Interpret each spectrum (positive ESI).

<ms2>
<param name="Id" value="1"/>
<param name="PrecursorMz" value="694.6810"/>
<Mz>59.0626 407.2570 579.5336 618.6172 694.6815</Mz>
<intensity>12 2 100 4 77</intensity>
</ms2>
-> Likely inorganic or metal-containing ion. tR 8.7 min.

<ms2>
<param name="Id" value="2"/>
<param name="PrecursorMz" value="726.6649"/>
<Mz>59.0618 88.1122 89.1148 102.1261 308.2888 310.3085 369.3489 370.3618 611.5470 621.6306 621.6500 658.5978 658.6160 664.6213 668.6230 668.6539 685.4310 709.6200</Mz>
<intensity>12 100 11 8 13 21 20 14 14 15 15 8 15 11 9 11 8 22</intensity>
<label>"" "C5H14N+" "" "" "" "" "" "C27H46+•" "" "" "" "C39H80NO6+ (C5H8 lost)" "C43H80NO3+ (CH8O3 lost)" "" "C41H82NO5+ (C3H6O lost)" "C42H86NO4+ (C2H2O2 lost)" "" ""</label>
</ms2>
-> Tentative composition C44H88NO6+. This scan alone may not settle the call. tR 8.7 min.

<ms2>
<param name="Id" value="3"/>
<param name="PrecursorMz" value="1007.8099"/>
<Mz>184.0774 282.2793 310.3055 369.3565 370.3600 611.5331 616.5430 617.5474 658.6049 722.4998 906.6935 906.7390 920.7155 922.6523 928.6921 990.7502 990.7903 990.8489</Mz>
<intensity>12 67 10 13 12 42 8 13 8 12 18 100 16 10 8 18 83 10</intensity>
<label>"" "C18H36NO+" "" "" "C27H46+•" "" "" "C35H73N2O6+" "" "" "C49H96NO13+ (C6H15N lost)" "C54H100NO9+ (CH11NO4 lost)" "" "" "" "" "" ""</label>
</ms2>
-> A weak lead: Hex2Cer 43:0;O2, C55H107NO13, [M+NH4]+. tR 8.7 min.

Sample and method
Sample origin: Homo sapiens
Sample: treatment: rest; clinical group: healthy control; method: reversed-phase LC-MS, positive mode, QTOF; material: plasma
Project: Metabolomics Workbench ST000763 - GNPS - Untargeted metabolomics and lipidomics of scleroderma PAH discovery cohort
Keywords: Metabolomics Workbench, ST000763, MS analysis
